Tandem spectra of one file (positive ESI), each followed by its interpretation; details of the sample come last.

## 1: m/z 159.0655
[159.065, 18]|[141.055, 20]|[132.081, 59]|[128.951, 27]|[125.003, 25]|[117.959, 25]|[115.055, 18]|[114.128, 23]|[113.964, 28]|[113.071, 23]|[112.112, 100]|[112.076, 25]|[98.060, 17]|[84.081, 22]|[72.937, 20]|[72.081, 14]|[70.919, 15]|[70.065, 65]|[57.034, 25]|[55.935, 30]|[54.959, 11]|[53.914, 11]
Neutral losses: H2O to 141.055. Low-mass fragments fit 141.055 C7H9O3+, 113.071 C5H9N2O+, 98.060 C5H8NO+, 57.034 C3H5O+. RT = 31 s

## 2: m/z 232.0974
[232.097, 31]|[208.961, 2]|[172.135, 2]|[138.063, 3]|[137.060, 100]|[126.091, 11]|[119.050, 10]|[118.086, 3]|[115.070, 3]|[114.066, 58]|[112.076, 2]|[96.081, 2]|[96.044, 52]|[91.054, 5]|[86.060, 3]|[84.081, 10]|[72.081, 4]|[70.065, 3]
Best ion formula, uncertain: C13H14NO3+. RT = 31 s.
Fragment ions: 232.097: C13H14NO3+ (precursor) | 137.060: C8H9O2+ loss of C5H5NO | 119.050: C8H7O+ | 96.044: C5H6NO+ | 91.054: C7H7+ | 84.081: C5H10N+
Chance of each structure for C13H14NO3 [M]+: Oc1ccc[n+](CCc2ccc(O)c(O)c2)c1 (in silico): 0.18 | something else: 0.82

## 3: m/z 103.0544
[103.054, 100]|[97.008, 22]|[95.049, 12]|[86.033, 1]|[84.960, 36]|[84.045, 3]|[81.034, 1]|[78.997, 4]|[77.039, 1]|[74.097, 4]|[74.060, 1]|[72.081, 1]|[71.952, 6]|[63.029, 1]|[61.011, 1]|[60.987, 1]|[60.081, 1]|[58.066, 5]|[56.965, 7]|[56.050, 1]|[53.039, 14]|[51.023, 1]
The ion is C8H7+. A better scan would help confirm this. RT = 32 s

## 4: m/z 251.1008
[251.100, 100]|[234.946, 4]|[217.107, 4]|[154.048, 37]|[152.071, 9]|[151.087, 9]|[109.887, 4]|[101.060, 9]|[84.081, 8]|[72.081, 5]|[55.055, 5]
Best ion formula, uncertain: C10H16N2NaO4+. RT = 32 s.
Fragment ions: 251.100: C10H16N2NaO4+ (precursor) | 154.048: C5H9NNaO3+ loss of C5H7NO | 152.071: C8H10NO2+ loss of C2H6NNaO2 | 151.087: C8H11N2O+ | 101.060: C5H9O2+ | 84.081: C5H10N+ | 72.081: C4H10N+ | 55.055: C4H7+

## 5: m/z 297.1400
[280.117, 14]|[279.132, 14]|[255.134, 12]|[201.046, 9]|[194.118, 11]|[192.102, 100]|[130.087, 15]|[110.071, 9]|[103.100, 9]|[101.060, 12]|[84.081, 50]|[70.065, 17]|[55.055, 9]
Low-mass fragments fit 130.087 C6H12NO2+, 84.081 C5H10N+, 70.065 C4H8N+, 55.055 C4H7+. RT = 32 s

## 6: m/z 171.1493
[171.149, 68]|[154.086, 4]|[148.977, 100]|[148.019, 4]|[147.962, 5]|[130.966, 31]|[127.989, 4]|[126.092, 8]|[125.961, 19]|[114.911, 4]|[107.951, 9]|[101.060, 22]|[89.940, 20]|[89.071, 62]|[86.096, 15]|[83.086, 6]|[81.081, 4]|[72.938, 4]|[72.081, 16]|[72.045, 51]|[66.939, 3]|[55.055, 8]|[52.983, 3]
Best ion formula, uncertain: C9H19N2O+. RT = 32 s

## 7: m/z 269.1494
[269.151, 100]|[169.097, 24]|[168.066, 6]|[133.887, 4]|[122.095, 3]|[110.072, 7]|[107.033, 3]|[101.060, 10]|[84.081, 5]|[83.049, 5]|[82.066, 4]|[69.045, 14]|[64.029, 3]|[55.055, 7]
Best ion formula, uncertain: C13H21N2O4+. Another ion of the same compound would help confirm this. RT = 33 s.
Fragment ions: 269.151: C13H21N2O4+ (precursor) | 169.097: C8H13N2O2+ | 168.066: C8H10NO3+ | 107.033: C3H7O4+ | 101.060: C5H9O2+ | 84.081: C5H10N+ | 83.049: C5H7O+ | 82.066: C5H8N+ | 69.045: C3H5N2+ | 55.055: C4H7+

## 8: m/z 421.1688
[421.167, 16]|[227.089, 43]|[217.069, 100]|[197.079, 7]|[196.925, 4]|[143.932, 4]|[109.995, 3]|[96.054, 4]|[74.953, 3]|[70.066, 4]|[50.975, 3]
Tentative formulas, best first: C16H30NaO11+, score 0.09. RT = 34 s

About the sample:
Organism or sample type: Rattus
Acquired on: Q Exactive
Preparation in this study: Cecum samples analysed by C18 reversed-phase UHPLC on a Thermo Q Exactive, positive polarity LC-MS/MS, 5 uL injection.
Material: cecum
Method: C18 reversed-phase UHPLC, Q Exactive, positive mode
Study: SEED - Rat Cecum
Tags: SEED, CMI, rat, cecum
MassIVE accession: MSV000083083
